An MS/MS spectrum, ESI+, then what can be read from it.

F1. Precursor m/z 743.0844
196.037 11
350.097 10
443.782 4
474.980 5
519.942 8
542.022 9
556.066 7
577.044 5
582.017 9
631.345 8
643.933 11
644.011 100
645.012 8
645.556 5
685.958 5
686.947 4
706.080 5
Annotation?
Candidate ion formulas, none certain: C36H23O18+ 0.27. RT 0.7 min.

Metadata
Sample origin: Homo sapiens
Mass spectrometer: maXis
Study: DrugMetabolism
